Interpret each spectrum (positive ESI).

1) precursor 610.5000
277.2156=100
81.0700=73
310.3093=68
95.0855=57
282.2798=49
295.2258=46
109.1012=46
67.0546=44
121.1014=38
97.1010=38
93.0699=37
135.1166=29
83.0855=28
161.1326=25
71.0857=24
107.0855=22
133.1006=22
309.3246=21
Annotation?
Ion formula probably C36H68NO6+. This scan alone may not settle the call. It comes off at 5.8 min.
Annotated peaks: m/z 310.3093 C20H40NO+ | m/z 295.2258 C18H31O3+ | m/z 282.2798 C18H36NO+ | m/z 277.2156 C18H29O2+ | m/z 161.1326 C12H17+ | m/z 135.1166 C10H15+ | m/z 109.1012 C8H13+ | m/z 107.0855 C8H11+ | m/z 97.1010 C7H13+ | m/z 95.0855 C7H11+ | m/z 93.0699 C7H9+ | m/z 83.0855 C6H11+ | m/z 81.0700 C6H9+ | m/z 71.0857 C5H11+ | m/z 67.0546 C5H7+

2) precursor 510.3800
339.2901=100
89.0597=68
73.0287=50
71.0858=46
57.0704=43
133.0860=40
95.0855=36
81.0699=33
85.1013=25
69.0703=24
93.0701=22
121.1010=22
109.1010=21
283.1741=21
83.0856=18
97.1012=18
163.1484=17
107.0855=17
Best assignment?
Ranked ion formulas (unconfirmed): C29H52NO6+, score 0.56. If C29H52NO6+: peaks explained: 339.2901 C21H39O3+, 163.1484 C12H19+, 109.1010 C8H13+, 107.0855 C8H11+, 97.1012 C7H13+, 95.0855 C7H11+, 93.0701 C7H9+, 85.1013 C6H13+, 83.0856 C6H11+, 81.0699 C6H9+, 73.0287 C3H5O2+, 71.0858 C5H11+, 69.0703 C5H9+, 57.0704 C4H9+. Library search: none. It comes off at 5.6 min.

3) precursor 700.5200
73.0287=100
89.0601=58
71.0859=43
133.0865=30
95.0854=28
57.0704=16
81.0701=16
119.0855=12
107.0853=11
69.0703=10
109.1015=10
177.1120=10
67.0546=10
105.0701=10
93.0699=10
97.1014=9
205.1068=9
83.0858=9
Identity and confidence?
Ion C35H74NO12+, likely [M+NH4]+ of C35H70O12; structure open. This scan alone may not settle the call. It comes off at 5.8 min.
Structure candidates for C35H70O12 [M+NH4]+, most likely first: CCCCCCCCCCCCOCCOCCOCCOCCOCCOCCOCCOCCOCCOCCC(=O)OCC, p=0.09 | CCCCCCCCCCCCCOCCOCCOCCOCCOCCOCCOCCOCCOCCOCCC(=O)OC, p=0.06 | something else, p=0.85
Annotated peaks: m/z 205.1068 C9H17O5+ | m/z 177.1120 C8H17O4+ | m/z 119.0855 C9H11+ | m/z 109.1015 C8H13+ | m/z 107.0853 C8H11+ | m/z 105.0701 C8H9+ | m/z 97.1014 C7H13+ | m/z 95.0854 C7H11+ | m/z 93.0699 C7H9+ | m/z 89.0601 C4H9O2+ | m/z 83.0858 C6H11+ | m/z 81.0701 C6H9+ | m/z 73.0287 C3H5O2+ | m/z 71.0859 C5H11+ | m/z 69.0703 C5H9+ | m/z 67.0546 C5H7+ | m/z 57.0704 C4H9+

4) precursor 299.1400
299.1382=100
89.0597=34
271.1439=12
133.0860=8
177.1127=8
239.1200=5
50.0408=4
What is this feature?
Ion C17H19N2O3+, likely [M+H]+ of C17H18N2O3; structure open. This scan alone may not settle the call. It comes off at 5.9 min.
Annotated peaks: m/z 299.1382 C17H19N2O3+ (precursor) | m/z 271.1439 C16H19N2O2+ loss of CO

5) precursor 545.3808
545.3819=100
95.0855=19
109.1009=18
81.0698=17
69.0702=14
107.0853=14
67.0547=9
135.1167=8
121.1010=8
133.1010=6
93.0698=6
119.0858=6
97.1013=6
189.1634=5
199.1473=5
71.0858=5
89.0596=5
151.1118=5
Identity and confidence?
Small ions: 135.1167 C10H15+, 119.0858 C9H11+, 109.1009 C8H13+, 107.0853 C8H11+, 97.1013 C7H13+, 95.0855 C7H11+, 93.0698 C7H9+, 89.0596 C4H9O2+, 81.0698 C6H9+, 71.0858 C5H11+, 69.0702 C5H9+, 67.0547 C5H7+. Commonly read as 89.0596 (polyethylene glycol unit), though other structures fit. Formula: undetermined. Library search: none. It comes off at 5.6 min.

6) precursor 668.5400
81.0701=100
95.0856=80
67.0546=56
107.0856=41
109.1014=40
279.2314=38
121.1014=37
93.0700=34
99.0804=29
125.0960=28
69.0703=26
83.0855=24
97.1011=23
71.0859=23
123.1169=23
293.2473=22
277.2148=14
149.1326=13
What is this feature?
Ion C39H74NO7+, likely [M+NH4]+ of C39H70O7; structure open. This scan alone may not settle the call. It comes off at 5.7 min.
Annotated peaks: m/z 293.2473 C19H33O2+ | m/z 279.2314 C18H31O2+ | m/z 277.2148 C18H29O2+ | m/z 149.1326 C11H17+ | m/z 125.0960 C8H13O+ | m/z 123.1169 C9H15+ | m/z 109.1014 C8H13+ | m/z 107.0856 C8H11+ | m/z 99.0804 C6H11O+ | m/z 97.1011 C7H13+ | m/z 95.0856 C7H11+ | m/z 93.0700 C7H9+ | m/z 83.0855 C6H11+ | m/z 81.0701 C6H9+ | m/z 71.0859 C5H11+ | m/z 69.0703 C5H9+ | m/z 67.0546 C5H7+

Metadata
Sample origin: Mus musculus
MS platform: Q Exactive
Preparation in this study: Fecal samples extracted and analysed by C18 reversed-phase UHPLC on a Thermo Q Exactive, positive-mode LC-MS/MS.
Time: before sleep disruption
Material: feces
Strain: C57BL/6N
Medium: regular chow diet
Latitude and longitude as deposited: 42.06 N, 87.67 W
Treatment: sleep disruption
Method: C18 RP UHPLC, Q Exactive, positive mode
Title: ONR MouseStudy
